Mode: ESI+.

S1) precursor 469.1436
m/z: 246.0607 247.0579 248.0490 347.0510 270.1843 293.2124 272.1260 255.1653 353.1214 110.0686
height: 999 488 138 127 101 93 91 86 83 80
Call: Likely phenazine-1-carboxamide, NC(=O)c1cccc2nc3ccccc3nc12 (C13H9N3O, [2M+Na]+). This ion alone may not settle the call. tR 3.2 min.
Annotated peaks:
  247.0579 C12H8N4NaO+

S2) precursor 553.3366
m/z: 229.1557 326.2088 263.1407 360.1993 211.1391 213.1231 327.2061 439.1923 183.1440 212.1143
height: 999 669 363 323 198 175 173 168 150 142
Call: [M+H]+ of C26H44N6O7; a weak lead is CCC(C)C(NC(=O)C(N)CC(N)=O)C(=O)N1CCCC1C(=O)N1CCCC1C(=O)NC(CC(C)C)C(=O)O or something close to it. Class: Polypeptides. A better scan would help confirm this. tR 2.7 min.
Chance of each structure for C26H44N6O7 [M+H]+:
  0.30 CCC(C)C(NC(=O)C(N)CC(N)=O)C(=O)N1CCCC1C(=O)N1CCCC1C(=O)NC(CC(C)C)C(=O)O
  0.09 CCC(C)C(NC(=O)C1CCCN1C(=O)C1CCCN1C(=O)C(NC(=O)C(N)CC(N)=O)C(C)CC)C(=O)O (in silico)
  0.61 none of these
Annotated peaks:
  439.1923 C18H27N6O7+
  229.1557 C11H21N2O3+
  213.1231 C10H17N2O3+
  211.1391 C6H19N4O4+

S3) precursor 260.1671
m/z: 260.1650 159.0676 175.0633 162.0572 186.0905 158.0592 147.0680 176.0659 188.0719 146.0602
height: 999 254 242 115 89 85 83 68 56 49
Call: Probably not a sample metabolite as such: calcium adduct ion, CaC15H26N+. tR 3.7 min.

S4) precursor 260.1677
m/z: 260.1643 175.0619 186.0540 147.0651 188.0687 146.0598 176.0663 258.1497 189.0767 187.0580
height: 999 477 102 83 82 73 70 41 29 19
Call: Ion C16H22NO2+, likely [M+H]+ of C16H21NO2; structure open. tR 4.3 min.
Chance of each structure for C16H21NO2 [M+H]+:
  0.39 2-heptyl-3-hydroxy-4(1H)-Quinolone, CCCCCCCc1nc2ccccc2c(O)c1O
  0.61 none of these
Annotated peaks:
  260.1643 C16H22NO2+ (precursor)
  188.0687 C11H10NO2+ (C5H12 lost)
  146.0598 C9H8NO+

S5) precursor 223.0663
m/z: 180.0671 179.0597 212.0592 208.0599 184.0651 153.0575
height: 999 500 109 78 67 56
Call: Probably not a sample metabolite as such: calcium adduct ion, CaC10H15O3+. tR 3.8 min.

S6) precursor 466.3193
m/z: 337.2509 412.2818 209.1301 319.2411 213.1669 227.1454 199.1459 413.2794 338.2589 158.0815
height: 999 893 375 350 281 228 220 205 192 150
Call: Tentatively glycocholic acid, CC(CCC(=O)NCC(=O)O)C1CCC2C3C(O)CC4CC(O)CCC4(C)C3CC(O)C12C (C26H43NO6, [M+H]+). Class: Steroids and steroid derivatives. tR 3.6 min.
Chance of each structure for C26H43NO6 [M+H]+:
  0.53 glycocholic acid, CC(CCC(=O)NCC(=O)O)C1CCC2C3C(O)CC4CC(O)CCC4(C)C3CC(O)C12C
  0.06 CC(CCC(=O)NCC(=O)O)C1CCC2C3(O)CCC4CC(O)CCC4(C)C3CC(O)C12C
  0.41 none of these
Annotated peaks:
  337.2509 C24H33O+
  319.2411 C24H31+
  227.1454 C16H19O+
  209.1301 C16H17+
  199.1459 C15H19+
  158.0815 C7H12NO3+

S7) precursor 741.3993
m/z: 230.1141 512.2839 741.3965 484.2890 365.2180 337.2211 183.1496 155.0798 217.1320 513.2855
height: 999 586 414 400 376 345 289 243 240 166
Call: [M+H]+ of C36H52N8O9; a weak lead is CCC(C)C(NC(=O)C1CCCN1C(=O)CNC(=O)C1CCCN1C(=O)C(N)Cc1ccccc1)C(=O)N1CCCC1C(=O)NC(CC(N)=O)C(=O)O or something close to it. tR 2.6 min.
Chance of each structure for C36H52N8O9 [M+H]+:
  0.63 CCC(C)C(NC(=O)C1CCCN1C(=O)CNC(=O)C1CCCN1C(=O)C(N)Cc1ccccc1)C(=O)N1CCCC1C(=O)NC(CC(N)=O)C(=O)O
  0.03 CC(C)CC(NC(=O)C1CCCN1C(=O)CNC(=O)C1CCCN1C(=O)C(N)Cc1ccccc1)C(=O)N1CCCC1C(=O)NC(CC(N)=O)C(=O)O (in silico)
  0.34 none of these
Annotated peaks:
  741.3965 C36H53N8O9+ (precursor)
  183.1496 C10H19N2O+

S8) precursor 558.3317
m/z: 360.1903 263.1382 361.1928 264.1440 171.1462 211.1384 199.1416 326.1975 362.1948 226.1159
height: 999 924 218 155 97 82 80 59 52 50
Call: Likely CC(C)C(N)C(=O)NC(C(=O)N1CCCC1C(=O)N1CCCC1C(=O)NC(Cc1ccccc1)C(=O)O)C(C)C or a close isomer (C29H43N5O6, [M+H]+). Class: Polypeptides. tR 2.6 min.
Chance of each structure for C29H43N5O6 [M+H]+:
  0.75 CC(C)C(N)C(=O)NC(C(=O)N1CCCC1C(=O)N1CCCC1C(=O)NC(Cc1ccccc1)C(=O)O)C(C)C
  0.25 none of these
Annotated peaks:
  263.1382 C14H19N2O3+
  211.1384 C6H19N4O4+

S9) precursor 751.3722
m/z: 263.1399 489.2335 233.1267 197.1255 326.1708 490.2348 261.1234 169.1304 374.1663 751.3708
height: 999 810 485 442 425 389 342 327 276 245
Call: [M+H]+ of C38H50N6O10; a weak lead is CC(C)C(NC(=O)C1CCCN1C(=O)C(N)Cc1ccc(O)cc1)C(=O)NC(CCC(=O)O)C(=O)N1CCCC1C(=O)NC(Cc1ccccc1)C(=O)O or something close to it. A better scan would help confirm this. tR 2.8 min.
Chance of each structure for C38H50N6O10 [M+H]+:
  0.50 CC(C)C(NC(=O)C1CCCN1C(=O)C(N)Cc1ccc(O)cc1)C(=O)NC(CCC(=O)O)C(=O)N1CCCC1C(=O)NC(Cc1ccccc1)C(=O)O
  0.50 none of these
Annotated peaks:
  751.3708 C38H51N6O10+ (precursor)
  261.1234 C14H17N2O3+
  197.1255 C5H17N4O4+

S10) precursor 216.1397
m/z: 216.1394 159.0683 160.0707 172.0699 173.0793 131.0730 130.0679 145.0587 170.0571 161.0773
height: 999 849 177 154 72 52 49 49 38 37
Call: [M+H]+ of C14H17NO; a weak lead is 4-pentyl-1H-quinolin-2-one, CCCCCc1cc(=O)[nH]c2ccccc12 or something close to it. Class: Quinolines and derivatives. A better scan would help confirm this. tR 3.3 min.

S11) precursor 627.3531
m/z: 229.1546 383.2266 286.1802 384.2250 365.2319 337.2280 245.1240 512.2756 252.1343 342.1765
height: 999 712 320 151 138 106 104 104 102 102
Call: [M+H]+ of C32H46N6O7; a weak lead is Isoleucine, L-prolyl-phenylalanyl-prolylglycyl-prolyl-, CCC(C)C(NC(=O)C1CCCN1C(=O)CNC(=O)C1CCCN1C(=O)C(Cc1ccccc1)NC(=O)C1CCCN1)C(=O)O or something close to it. tR 2.9 min.
Chance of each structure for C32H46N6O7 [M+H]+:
  0.68 Isoleucine, L-prolyl-phenylalanyl-prolylglycyl-prolyl-, CCC(C)C(NC(=O)C1CCCN1C(=O)CNC(=O)C1CCCN1C(=O)C(Cc1ccccc1)NC(=O)C1CCCN1)C(=O)O
  0.32 none of these
Annotated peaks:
  512.2756 C28H38N3O6+
  342.1765 C14H24N5O5+
  337.2280 C22H29N2O+
  286.1802 C18H24NO2+
  252.1343 C12H18N3O3+
  245.1240 C9H17N4O4+
  229.1546 C11H21N2O3+

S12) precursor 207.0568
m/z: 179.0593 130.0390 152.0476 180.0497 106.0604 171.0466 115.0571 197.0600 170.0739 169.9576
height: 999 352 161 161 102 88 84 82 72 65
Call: Best ion formula, uncertain: C13H7N2O+. tR 3.5 min.
Chance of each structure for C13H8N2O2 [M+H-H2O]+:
  0.30 phenazine-1-carboxylic acid, O=C(O)c1cccc2nc3ccccc3nc12
  0.70 none of these
Annotated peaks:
  179.0593 C12H7N2+ (CO lost)
  152.0476 C11H6N+ (C2HNO lost)

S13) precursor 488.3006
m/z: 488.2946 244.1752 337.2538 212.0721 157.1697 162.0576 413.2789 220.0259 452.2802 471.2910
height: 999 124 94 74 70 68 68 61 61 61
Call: Best ion formula, uncertain: C26H43NNaO6+. Class: Steroids and steroid derivatives. A better scan would help confirm this. tR 3.6 min.
Annotated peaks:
  488.2946 C26H43NNaO6+ (precursor)
  212.0721 C13H10NO2+

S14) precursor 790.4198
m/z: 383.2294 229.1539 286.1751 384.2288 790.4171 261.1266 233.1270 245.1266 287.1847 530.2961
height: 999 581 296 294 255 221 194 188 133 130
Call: Likely CCC(C)C(NC(=O)C1CCCN1C(=O)CNC(=O)C1CCCN1C(=O)C(Cc1ccccc1)NC(=O)C1CCCN1C(=O)C(N)Cc1ccc(O)cc1)C(=O)O or a close isomer (C41H55N7O9, [M+H]+). tR 2.9 min.
Chance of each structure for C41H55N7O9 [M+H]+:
  0.71 CCC(C)C(NC(=O)C1CCCN1C(=O)CNC(=O)C1CCCN1C(=O)C(Cc1ccccc1)NC(=O)C1CCCN1C(=O)C(N)Cc1ccc(O)cc1)C(=O)O
  0.29 none of these
Annotated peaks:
  790.4171 C41H56N7O9+ (precursor)
  261.1266 C19H17O+
  229.1539 C11H21N2O3+

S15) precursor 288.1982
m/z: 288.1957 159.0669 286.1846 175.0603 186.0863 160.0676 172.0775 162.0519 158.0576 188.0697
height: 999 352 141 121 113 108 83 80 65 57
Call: The ion is C18H26NO2+. tR 4.5 min.

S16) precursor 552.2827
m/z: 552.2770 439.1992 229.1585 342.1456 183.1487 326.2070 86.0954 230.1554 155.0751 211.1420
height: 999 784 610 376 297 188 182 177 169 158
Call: Ion C27H39N5NaO6+, likely [M+Na]+ of C27H39N5O6; structure open. A better scan would help confirm this. tR 2.8 min.
Chance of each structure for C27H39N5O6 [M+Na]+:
  0.04 CC(C)CC(NC(=O)C1CCCN1C(=O)C(Cc1ccccc1)NC(=O)C1CCCN1C(=O)CN)C(=O)O
  0.04 CCC(C)C(NC(=O)C1CCCN1C(=O)C(Cc1ccccc1)NC(=O)C1CCCN1C(=O)CN)C(=O)O
  0.04 CCC(C)C(NC(=O)C1CCCN1C(=O)C(Cc1ccccc1)NC(=O)CNC(=O)C1CCCN1)C(=O)O (in silico)
  0.88 none of these
Annotated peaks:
  552.2770 C27H39N5NaO6+ (precursor)
  230.1554 C15H20NO+
  86.0954 C5H12N+

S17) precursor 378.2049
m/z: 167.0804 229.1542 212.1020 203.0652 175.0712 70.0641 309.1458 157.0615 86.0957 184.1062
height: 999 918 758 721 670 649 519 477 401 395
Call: Best ion formula, uncertain: C16H32N3O5S+. This ion alone may not settle the call. tR 2.6 min.
Annotated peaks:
  309.1458 C12H25N2O5S+ (C4H7N lost)
  229.1542 C11H21N2O3+
  212.1020 C9H14N3O3+
  184.1062 C8H14N3O2+
  175.0712 C6H11N2O4+
  167.0804 C8H11N2O2+
  157.0615 C6H9N2O3+
  86.0957 C5H12N+
  70.0641 C4H8N+

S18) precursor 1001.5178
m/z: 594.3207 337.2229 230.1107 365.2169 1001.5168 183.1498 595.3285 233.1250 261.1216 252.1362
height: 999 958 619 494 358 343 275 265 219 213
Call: Ion C50H69N10O12+, likely [M+H]+ of C50H68N10O12; structure open. A better scan would help confirm this. tR 2.9 min.
Chance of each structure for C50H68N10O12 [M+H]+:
  0.43 CCC(C)C(NC(=O)C1CCCN1C(=O)CNC(=O)C1CCCN1C(=O)C(Cc1ccccc1)NC(=O)C1CCCN1C(=O)C(N)Cc1ccc(O)cc1)C(=O)N1CCCC1C(=O)NC(CC(N)=O)C(=O)O
  0.57 none of these
Annotated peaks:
  1001.5168 C50H69N10O12+ (precursor)
  183.1498 C10H19N2O+

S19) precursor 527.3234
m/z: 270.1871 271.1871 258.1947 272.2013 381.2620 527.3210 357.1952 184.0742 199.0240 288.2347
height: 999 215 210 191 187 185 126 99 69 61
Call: Best ion formula, uncertain: C26H48NaO9+. A better scan would help confirm this. Much of the strong signal is not assigned to this ion. tR 4.2 min.

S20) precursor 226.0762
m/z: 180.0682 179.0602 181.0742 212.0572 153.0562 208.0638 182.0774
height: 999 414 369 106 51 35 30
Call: Probably not a sample metabolite as such: calcium adduct ion, CaC6H18O6+. A better scan would help confirm this. tR 3.8 min.

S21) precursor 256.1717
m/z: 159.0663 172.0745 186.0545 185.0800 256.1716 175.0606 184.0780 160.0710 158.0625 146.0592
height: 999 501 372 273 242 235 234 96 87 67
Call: Best ion formula, uncertain: C17H22NO+. A better scan would help confirm this. tR 4.2 min.
Annotated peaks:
  256.1716 C17H22NO+ (precursor)
  172.0745 C11H10NO+ (C6H12 lost)
  146.0592 C9H8NO+

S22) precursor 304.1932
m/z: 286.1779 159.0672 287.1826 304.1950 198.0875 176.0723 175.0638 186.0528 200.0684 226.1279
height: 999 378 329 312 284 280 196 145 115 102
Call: Best ion formula, uncertain: C18H26NO3+. tR 3.9 min.
Annotated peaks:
  286.1779 C18H24NO2+ (H2O lost)
  176.0723 C10H10NO2+

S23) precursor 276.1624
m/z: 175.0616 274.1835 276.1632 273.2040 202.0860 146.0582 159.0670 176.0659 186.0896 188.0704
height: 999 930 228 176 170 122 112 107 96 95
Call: Ion C16H22NO3+, likely [M+H]+ of C16H21NO3; structure open. Class: Quinolines and derivatives. A better scan would help confirm this. tR 4.3 min.
Chance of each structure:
  0.11 2-heptyl-1,3-dihydroxyquinolin-4-one, CCCCCCCc1c(O)c(=O)c2ccccc2n1O as [M+H]+
  0.09 1-hydroxy-2-(7-hydroxyheptyl)quinolin-1-ium-4-ol, OCCCCCCCc1cc(O)c2ccccc2[n+]1O as [M+H]+
  0.09 3-hydroxy-2-(7-hydroxyheptyl)-1H-quinolin-4-one, OCCCCCCCc1nc2ccccc2c(O)c1O as [M+H]+ (in silico)
  0.71 none of these
Annotated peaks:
  202.0860 C12H12NO2+ (C4H10O lost)
  188.0704 C11H10NO2+ (C5H12O lost)
  186.0896 C12H12NO+ (C4H10O2 lost)
  146.0582 C9H8NO+

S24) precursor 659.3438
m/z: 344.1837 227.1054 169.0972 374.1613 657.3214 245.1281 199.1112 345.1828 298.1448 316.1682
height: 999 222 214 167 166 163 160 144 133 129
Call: Ion C32H47N6O9+, likely [M+H]+ of C32H46N6O9; structure open. A better scan would help confirm this. tR 2.6 min.
Chance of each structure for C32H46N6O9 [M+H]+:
  0.20 CC(N)C(=O)N1CCCC1C(=O)NC(Cc1ccccc1)C(=O)N1CCCC1C(=O)NC(CCC(=O)O)C(=O)NC(C(=O)O)C(C)C (in silico)
  0.80 none of these
Annotated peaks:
  374.1613 C20H24NO6+
  298.1448 C18H20NO3+
  245.1281 C14H17N2O2+
  199.1112 C14H15O+
  169.0972 C8H13N2O2+

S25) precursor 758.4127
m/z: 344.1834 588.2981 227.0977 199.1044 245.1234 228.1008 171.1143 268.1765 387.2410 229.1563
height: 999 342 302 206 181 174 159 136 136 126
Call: Ion C37H56N7O10+, likely [M+H]+ of C37H55N7O10; structure open. Class: Carboxylic acids and derivatives. A better scan would help confirm this. tR 2.8 min.
Chance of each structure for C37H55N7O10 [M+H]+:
  0.18 CC(NC(=O)C(N)C(C)C)C(=O)N1CCCC1C(=O)NC(Cc1ccccc1)C(=O)N1CCCC1C(=O)NC(CCC(=O)O)C(=O)NC(C(=O)O)C(C)C (in silico)
  0.82 none of these
Annotated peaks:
  245.1234 C9H17N4O4+
  227.0977 C5H15N4O6+
  199.1044 C4H15N4O5+
  171.1143 C8H15N2O2+

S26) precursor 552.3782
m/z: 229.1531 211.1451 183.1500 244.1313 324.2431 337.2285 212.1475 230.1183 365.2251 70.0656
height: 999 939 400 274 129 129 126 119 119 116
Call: Ion C28H50N5O6+, likely [M+H]+ of C28H49N5O6; structure open. A better scan would help confirm this. tR 3.0 min.
Chance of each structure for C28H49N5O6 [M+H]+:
  0.13 CCC(C)C(N)C(=O)N1CCCC1C(=O)NC(C(=O)N1CCCC1C(=O)NC(C(=O)O)C(C)CC)C(C)CC (in silico)
  0.04 CC(C)CC(N)C(=O)N1CCCC1C(=O)NC(CC(C)C)C(=O)N1CCCC1C(=O)NC(CC(C)C)C(=O)O
  0.83 none of these
Annotated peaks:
  230.1183 C14H16NO2+
  229.1531 C11H21N2O3+
  211.1451 C11H19N2O2+
  183.1500 C10H19N2O+
  70.0656 C4H8N+

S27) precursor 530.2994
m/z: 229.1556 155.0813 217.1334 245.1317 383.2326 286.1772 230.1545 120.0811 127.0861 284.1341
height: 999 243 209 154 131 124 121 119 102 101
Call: [M+H]+ of C27H39N5O6; a weak lead is CCC(C)C(NC(=O)C1CCCN1C(=O)CNC(=O)C1CCCN1C(=O)C(N)Cc1ccccc1)C(=O)O or something close to it. Class: Polypeptides. tR 2.6 min.
Chance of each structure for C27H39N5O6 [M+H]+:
  0.36 CCC(C)C(NC(=O)C1CCCN1C(=O)CNC(=O)C1CCCN1C(=O)C(N)Cc1ccccc1)C(=O)O
  0.08 CC(C)CC(NC(=O)C1CCCN1C(=O)CNC(=O)C1CCCN1C(=O)C(N)Cc1ccccc1)C(=O)O (in silico)
  0.04 CCC(C)C(NC(=O)C1CCCN1C(=O)C(Cc1ccccc1)NC(=O)C1CCCN1C(=O)CN)C(=O)O
  0.52 none of these
Annotated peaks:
  284.1341 C11H18N5O4+
  245.1317 C19H17+
  230.1545 C15H20NO+
  229.1556 C11H21N2O3+
  217.1334 C13H17N2O+
  155.0813 C7H11N2O2+
  127.0861 C6H11N2O+
  120.0811 C8H10N+

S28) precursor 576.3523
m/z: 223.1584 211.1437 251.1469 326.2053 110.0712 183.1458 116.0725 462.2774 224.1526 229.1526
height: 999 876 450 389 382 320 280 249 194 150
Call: Ion C28H46N7O6+, likely [M+H]+ of C28H45N7O6; structure open. Class: Polypeptides. A better scan would help confirm this. tR 2.6 min.
Chance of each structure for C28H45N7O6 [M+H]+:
  0.30 CC(C)CC(NC(=O)C1CCCN1C(=O)C(CC(C)C)NC(=O)C(N)Cc1cnc[nH]1)C(=O)N1CCCC1C(=O)O
  0.03 CCC(C)C(NC(=O)C1CCCN1C(=O)C(NC(=O)C(N)Cc1cnc[nH]1)C(C)CC)C(=O)N1CCCC1C(=O)O (in silico)
  0.03 CCC(C)C(NC(=O)C(N)Cc1cnc[nH]1)C(=O)N1CCCC1C(=O)NC(CC(C)C)C(=O)N1CCCC1C(=O)O (in silico)
  0.64 none of these
Annotated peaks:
  462.2774 C22H36N7O4+
  229.1526 C11H21N2O3+
  224.1526 C10H18N5O+
  211.1437 C11H19N2O2+
  116.0725 C5H10NO2+
  110.0712 C5H8N3+

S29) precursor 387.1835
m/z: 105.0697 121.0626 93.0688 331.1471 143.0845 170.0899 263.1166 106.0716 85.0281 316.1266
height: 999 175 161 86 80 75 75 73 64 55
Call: Ion C22H27O6+, likely [M+H]+ of C22H26O6; structure open. tR 4.1 min.
Chance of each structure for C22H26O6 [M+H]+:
  0.51 Cc1ccc(C2OC3COC(c4ccc(C)cc4)OC3C(C(O)CO)O2)cc1
  0.05 Cc1ccc(C2OCC(C3OC(c4ccc(C)cc4)OC3C(O)CO)O2)cc1
  0.04 Cc1ccc(C2OCC(C(O)C(O)C3COC(c4ccc(C)cc4)O3)O2)cc1
  0.40 none of these
Annotated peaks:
  143.0845 C11H11+
  105.0697 C8H9+
  93.0688 C7H9+
  85.0281 C4H5O2+

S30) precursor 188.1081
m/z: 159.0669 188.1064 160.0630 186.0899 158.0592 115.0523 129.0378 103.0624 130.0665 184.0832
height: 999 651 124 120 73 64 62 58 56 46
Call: Ion C12H14NO+, likely [M+H]+ of C12H13NO; structure open. A better scan would help confirm this. tR 2.6 min.
Chance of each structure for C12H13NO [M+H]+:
  0.13 2-propylquinolin-4-ol, CCCc1cc(=O)c2ccccc2[nH]1
  0.87 none of these
Annotated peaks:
  188.1064 C12H14NO+ (precursor)
  158.0592 C10H8NO+ (C2H6 lost)
  130.0665 C9H8N+ (C3H6O lost)

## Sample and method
Sample origin: Pseudomonas aeruginosa
Acquired on: microTOF LC
Study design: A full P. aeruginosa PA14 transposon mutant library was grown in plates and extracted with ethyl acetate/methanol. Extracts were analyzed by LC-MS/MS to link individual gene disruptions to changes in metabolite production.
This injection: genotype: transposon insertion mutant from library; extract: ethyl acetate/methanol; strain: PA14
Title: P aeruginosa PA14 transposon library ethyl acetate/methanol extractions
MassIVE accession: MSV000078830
